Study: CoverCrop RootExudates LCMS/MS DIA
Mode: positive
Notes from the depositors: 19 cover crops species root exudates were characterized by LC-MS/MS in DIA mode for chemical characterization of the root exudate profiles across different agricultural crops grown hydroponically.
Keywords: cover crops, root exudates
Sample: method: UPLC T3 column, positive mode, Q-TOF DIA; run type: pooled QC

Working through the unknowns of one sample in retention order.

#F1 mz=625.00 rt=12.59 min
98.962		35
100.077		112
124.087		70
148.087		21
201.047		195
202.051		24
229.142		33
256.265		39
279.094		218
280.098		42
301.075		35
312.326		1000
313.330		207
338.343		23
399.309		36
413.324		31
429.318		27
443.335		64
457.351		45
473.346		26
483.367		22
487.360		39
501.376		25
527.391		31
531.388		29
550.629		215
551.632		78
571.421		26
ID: Likely siloxane background ion. A better scan would help confirm this.

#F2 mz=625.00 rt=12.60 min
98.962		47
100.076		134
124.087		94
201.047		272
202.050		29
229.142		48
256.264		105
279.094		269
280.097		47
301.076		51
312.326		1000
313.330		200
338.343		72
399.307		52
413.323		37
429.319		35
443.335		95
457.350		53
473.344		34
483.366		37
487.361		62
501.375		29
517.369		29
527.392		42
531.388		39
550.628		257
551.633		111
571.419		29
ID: Likely siloxane background ion. A better scan would help confirm this.

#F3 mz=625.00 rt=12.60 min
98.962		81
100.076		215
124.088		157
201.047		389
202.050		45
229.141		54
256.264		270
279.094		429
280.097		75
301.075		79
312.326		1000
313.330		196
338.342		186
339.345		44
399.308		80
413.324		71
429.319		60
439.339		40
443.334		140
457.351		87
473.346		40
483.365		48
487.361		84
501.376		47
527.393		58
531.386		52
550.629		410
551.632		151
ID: Likely siloxane background ion. A better scan would help confirm this.

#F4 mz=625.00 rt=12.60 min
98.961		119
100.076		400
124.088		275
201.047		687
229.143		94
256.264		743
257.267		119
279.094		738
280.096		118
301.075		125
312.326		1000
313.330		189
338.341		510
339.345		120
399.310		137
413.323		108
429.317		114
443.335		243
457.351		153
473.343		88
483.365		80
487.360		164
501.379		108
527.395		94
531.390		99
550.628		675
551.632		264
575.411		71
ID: Likely siloxane background ion. A better scan would help confirm this.

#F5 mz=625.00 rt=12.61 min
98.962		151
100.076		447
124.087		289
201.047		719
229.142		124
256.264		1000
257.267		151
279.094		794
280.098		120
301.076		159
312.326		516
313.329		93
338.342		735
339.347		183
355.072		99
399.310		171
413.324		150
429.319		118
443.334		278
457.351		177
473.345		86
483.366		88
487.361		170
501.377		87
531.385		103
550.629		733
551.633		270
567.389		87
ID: Likely siloxane background ion. A better scan would help confirm this.

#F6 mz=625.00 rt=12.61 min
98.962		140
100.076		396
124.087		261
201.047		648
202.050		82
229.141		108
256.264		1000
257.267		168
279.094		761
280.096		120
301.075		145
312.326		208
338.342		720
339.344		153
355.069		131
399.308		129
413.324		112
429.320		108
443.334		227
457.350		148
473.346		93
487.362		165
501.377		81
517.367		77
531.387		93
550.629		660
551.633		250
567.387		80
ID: Likely siloxane background ion. A better scan would help confirm this.

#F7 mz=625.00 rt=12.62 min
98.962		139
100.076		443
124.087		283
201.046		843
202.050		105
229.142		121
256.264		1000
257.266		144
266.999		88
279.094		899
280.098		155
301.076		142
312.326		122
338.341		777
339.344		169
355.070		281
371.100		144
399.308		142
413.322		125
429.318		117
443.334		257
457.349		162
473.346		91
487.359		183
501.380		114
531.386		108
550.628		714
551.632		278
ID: Likely siloxane background ion. A better scan would help confirm this.

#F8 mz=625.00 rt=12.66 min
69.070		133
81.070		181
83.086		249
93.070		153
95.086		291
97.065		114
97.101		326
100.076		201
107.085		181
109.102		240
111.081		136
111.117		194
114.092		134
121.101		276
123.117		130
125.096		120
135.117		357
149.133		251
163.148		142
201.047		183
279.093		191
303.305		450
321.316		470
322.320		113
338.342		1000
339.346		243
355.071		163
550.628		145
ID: Likely siloxane background ion. A better scan would help confirm this.

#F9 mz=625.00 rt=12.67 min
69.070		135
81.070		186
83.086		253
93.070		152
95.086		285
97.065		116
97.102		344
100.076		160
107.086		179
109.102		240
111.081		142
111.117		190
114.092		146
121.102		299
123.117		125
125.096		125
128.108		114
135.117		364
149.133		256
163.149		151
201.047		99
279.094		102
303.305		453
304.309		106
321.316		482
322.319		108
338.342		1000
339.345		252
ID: Likely siloxane background ion. A better scan would help confirm this.

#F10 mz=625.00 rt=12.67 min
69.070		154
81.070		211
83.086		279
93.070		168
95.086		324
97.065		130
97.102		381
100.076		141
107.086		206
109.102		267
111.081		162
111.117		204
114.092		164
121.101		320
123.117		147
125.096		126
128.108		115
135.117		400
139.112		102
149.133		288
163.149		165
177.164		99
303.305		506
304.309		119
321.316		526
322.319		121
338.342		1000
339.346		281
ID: Likely siloxane background ion. A better scan would help confirm this.

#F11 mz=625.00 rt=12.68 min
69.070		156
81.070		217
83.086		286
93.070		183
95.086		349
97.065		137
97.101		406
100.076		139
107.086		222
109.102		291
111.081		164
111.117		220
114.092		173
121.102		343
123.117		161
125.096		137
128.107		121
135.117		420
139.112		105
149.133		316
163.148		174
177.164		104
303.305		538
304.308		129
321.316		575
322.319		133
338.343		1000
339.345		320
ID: Likely siloxane background ion. A better scan would help confirm this.

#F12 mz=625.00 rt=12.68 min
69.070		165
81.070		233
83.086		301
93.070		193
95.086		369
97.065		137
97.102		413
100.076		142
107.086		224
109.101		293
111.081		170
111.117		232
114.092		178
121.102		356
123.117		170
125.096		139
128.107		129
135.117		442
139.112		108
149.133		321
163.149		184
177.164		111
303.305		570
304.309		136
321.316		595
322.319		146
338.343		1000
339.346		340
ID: Likely siloxane background ion. A better scan would help confirm this.

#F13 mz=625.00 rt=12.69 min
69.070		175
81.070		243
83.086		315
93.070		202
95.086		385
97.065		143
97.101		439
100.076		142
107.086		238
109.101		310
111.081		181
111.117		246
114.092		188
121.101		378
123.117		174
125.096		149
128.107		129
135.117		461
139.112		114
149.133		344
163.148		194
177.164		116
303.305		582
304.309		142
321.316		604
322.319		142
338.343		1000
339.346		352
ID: Likely siloxane background ion. A better scan would help confirm this.

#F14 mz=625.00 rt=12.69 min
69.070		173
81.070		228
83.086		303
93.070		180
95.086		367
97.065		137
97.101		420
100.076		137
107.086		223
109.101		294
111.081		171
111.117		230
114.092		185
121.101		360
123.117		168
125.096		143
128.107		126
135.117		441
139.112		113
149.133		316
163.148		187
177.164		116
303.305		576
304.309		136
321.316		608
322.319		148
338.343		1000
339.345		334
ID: Likely siloxane background ion. A better scan would help confirm this.

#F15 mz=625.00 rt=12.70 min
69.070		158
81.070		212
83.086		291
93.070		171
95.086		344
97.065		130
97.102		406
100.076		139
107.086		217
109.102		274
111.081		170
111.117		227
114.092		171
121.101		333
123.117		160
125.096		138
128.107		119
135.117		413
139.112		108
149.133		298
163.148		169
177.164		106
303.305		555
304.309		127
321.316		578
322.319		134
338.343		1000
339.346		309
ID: Likely siloxane background ion. A better scan would help confirm this.

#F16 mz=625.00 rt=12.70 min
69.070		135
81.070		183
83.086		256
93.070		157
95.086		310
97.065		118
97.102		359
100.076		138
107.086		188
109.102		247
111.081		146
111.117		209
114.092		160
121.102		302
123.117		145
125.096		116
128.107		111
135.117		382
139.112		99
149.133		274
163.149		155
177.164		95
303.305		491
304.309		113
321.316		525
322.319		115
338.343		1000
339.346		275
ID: Likely siloxane background ion. A better scan would help confirm this.

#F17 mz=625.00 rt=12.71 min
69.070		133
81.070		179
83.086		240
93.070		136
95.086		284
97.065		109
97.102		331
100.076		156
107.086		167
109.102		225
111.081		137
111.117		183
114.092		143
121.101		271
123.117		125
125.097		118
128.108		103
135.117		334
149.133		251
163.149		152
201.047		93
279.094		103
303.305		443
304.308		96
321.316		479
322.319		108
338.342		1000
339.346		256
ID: Likely siloxane background ion. A better scan would help confirm this.

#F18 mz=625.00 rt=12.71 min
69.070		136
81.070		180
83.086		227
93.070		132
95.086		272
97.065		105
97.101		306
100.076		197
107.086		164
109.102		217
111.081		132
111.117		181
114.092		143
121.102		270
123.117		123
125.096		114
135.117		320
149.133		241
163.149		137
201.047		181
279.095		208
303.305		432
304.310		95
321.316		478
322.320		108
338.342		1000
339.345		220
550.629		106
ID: Likely siloxane background ion. A better scan would help confirm this.

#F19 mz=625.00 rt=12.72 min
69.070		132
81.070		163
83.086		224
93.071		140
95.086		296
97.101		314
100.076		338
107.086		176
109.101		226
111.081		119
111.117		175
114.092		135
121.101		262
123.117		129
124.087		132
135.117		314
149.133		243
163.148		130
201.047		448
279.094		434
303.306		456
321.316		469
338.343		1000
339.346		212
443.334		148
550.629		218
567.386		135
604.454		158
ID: Likely siloxane background ion. A better scan would help confirm this.
